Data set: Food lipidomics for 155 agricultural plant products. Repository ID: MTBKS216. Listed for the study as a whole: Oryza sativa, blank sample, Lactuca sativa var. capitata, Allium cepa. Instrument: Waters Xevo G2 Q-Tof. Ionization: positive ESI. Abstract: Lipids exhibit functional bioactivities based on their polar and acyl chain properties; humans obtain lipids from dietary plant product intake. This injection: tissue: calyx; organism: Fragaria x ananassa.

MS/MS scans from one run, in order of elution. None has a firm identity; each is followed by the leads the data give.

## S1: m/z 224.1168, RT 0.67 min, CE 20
strong (>30%): 106.065 224.115
medium (5-30%): 104.050 119.061 121.075 131.057 131.065 132.068 140.050 142.056 142.065 143.060 180.080 181.075 182.091 183.091 192.068 205.079 206.084 207.085 208.087 208.096 209.096 210.087 222.099
weak (<5%): 107.066 115.055 129.070 130.030 166.054 168.066 170.073 181.065 184.087 184.095 206.093
-> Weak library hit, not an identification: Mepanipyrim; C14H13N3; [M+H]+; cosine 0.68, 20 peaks. Formula candidates: C14H14N3+, score 0.77. The first would be C14H13N3 as [M+H]+. If C14H14N3+: fragment formulas: 208.087 C13H10N3+, 184.087 C11H10N3+, 183.091 C12H11N2+, 181.075 C12H9N2+, 180.080 C13H10N+, 143.060 C9H7N2+, 142.065 C10H8N+, 140.050 C10H6N+, 129.070 C10H9+, 121.075 C7H9N2+, 119.061 C7H7N2+, 115.055 C9H7+, 106.065 C7H8N+, 104.050 C7H6N+.

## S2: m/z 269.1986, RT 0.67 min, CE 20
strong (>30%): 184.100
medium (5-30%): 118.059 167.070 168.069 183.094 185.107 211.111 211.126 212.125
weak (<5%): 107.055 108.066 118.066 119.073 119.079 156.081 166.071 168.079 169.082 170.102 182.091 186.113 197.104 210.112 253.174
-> Tentatively 6PPD, CC(C)CC(C)Nc1ccc(Nc2ccccc2)cc1 or a related isomer (C18H24N2, [M+H]+). Likely class: Organonitrogen compounds. A better scan would help confirm this.
Assigned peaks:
185.107 = C12H13N2+ loss of C6H12
168.079 = C12H10N+ loss of C6H15N
118.066 = C8H8N+ loss of C10H17N
Chance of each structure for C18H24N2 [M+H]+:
6PPD, CC(C)CC(C)Nc1ccc(Nc2ccccc2)cc1: 0.48
4-N-(3-methylpentan-2-yl)-1-N-phenylbenzene-1,4-diamine, CCC(C)C(C)Nc1ccc(Nc2ccccc2)cc1: 0.04
none of these: 0.48

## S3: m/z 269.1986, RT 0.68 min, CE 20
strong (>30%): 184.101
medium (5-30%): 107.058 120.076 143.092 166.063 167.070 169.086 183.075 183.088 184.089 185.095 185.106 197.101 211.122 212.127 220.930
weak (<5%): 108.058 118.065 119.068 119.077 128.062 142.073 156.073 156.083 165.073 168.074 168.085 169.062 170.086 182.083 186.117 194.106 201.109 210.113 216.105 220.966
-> [M+H]+ of C18H24N2: 6PPD, CC(C)CC(C)Nc1ccc(Nc2ccccc2)cc1. Likely class: Organonitrogen compounds. A better scan would help confirm this.
Assigned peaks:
211.122 = C14H15N2+ loss of C4H10
Chance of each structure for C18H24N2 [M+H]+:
6PPD, CC(C)CC(C)Nc1ccc(Nc2ccccc2)cc1: 0.93
none of these: 0.07

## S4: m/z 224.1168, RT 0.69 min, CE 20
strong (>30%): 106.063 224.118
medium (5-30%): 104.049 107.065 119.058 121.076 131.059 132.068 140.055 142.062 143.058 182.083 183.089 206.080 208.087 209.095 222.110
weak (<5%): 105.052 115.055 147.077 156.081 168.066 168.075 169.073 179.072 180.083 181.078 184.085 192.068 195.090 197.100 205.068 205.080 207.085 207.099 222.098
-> Ion formula C14H14N3+; adduct and structure open. A better scan would help confirm this.

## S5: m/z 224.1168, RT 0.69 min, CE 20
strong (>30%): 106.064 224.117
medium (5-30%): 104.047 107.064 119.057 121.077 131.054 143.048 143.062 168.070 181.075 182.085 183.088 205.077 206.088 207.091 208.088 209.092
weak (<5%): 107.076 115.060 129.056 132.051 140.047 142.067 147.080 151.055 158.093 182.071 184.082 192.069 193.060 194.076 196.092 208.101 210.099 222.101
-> Ion formula C14H14N3+; adduct and structure open.

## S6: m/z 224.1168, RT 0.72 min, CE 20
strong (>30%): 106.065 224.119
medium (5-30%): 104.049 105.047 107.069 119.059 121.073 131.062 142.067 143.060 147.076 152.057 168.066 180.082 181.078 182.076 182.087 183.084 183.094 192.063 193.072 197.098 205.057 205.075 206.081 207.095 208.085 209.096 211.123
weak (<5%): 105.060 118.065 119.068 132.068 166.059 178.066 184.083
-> Ion formula C14H14N3+; adduct and structure open. A better scan would help confirm this.

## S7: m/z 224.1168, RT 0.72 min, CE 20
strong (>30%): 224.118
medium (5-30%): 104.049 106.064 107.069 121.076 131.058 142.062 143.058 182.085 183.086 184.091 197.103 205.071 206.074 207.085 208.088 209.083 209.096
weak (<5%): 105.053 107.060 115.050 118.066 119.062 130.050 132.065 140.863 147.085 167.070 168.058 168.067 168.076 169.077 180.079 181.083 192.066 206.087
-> Ion formula C14H14N3+; adduct and structure open. A better scan would help confirm this.

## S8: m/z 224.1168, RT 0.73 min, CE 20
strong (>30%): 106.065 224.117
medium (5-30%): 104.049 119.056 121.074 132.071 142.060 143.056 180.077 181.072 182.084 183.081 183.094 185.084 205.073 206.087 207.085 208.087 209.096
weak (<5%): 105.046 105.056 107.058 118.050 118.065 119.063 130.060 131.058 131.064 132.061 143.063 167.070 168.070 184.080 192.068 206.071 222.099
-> Ion formula C14H14N3+; adduct and structure open. A better scan would help confirm this.
Assigned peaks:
224.117 = precursor
208.087 = C13H10N3+ loss of CH4
118.065 = C8H8N+ loss of C6H6N2
106.065 = C7H8N+ loss of C7H6N2
105.046 = C6H5N2+ loss of C8H9N
104.049 = C7H6N+ loss of C7H8N2

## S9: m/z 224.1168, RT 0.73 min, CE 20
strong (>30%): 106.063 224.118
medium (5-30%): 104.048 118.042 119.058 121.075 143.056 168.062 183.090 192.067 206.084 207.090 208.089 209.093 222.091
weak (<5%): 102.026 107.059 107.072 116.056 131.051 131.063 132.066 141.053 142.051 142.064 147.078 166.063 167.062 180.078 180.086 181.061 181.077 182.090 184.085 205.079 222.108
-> Ion formula C14H14N3+; adduct and structure open. A better scan would help confirm this.
Assigned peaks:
224.118 = precursor
208.089 = C13H10N3+ loss of CH4
207.090 = C14H11N2+ loss of NH3
183.090 = C12H11N2+ loss of C2H3N
181.077 = C12H9N2+ loss of C2H5N
167.062 = C11H7N2+ loss of C3H7N
142.064 = C10H8N+ loss of C4H6N2
121.075 = C7H9N2+ loss of C7H5N
118.042 = C6H4N3+ loss of C8H10
107.059 = C6H7N2+ loss of C8H7N
104.048 = C7H6N+ loss of C7H8N2

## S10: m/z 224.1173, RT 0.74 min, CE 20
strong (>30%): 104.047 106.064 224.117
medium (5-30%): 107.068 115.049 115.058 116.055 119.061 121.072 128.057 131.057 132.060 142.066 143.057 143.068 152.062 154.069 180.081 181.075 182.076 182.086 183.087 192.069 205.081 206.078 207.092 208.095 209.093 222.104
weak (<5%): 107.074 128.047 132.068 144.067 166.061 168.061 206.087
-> Ion formula C14H14N3+; adduct and structure open.

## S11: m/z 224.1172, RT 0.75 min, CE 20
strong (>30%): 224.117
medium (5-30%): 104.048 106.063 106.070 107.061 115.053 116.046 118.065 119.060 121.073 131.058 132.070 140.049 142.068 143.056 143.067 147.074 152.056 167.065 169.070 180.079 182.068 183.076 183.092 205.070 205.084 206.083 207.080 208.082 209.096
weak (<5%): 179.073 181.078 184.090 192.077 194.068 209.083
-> Ion formula C14H14N3+; adduct and structure open.

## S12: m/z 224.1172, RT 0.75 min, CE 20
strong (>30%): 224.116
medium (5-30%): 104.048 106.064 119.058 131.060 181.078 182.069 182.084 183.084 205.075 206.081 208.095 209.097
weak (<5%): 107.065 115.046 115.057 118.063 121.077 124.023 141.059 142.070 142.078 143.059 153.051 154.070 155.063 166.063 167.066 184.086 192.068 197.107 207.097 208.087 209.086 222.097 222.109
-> Best ion formula, uncertain: C14H14N3+. A better scan would help confirm this.

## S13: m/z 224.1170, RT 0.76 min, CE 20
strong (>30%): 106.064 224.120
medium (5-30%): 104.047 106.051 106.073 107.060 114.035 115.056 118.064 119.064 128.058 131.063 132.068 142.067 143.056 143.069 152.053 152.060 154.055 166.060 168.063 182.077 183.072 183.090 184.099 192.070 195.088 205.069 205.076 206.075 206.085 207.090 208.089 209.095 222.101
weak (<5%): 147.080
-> Ion formula C14H14N3+; adduct and structure open.

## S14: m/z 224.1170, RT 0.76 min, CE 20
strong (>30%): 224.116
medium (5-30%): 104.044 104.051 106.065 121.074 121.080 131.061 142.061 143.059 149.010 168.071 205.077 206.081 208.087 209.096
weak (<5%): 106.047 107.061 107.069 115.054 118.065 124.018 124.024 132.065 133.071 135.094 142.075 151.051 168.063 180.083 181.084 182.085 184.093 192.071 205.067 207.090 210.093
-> Ion formula C14H14N3+; adduct and structure open.

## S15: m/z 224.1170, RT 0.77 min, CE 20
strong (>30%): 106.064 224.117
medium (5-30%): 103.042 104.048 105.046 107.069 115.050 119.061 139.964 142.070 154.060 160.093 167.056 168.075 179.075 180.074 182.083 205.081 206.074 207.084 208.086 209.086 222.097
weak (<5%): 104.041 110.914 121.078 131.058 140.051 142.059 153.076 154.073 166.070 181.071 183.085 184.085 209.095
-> Best ion formula, uncertain: C14H14N3+.

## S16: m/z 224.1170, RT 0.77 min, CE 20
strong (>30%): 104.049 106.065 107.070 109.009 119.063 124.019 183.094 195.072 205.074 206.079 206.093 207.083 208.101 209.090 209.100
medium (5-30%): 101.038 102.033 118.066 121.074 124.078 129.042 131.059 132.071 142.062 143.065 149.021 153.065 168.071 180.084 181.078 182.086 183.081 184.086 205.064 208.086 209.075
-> Ion formula C14H14N3+; adduct and structure open.
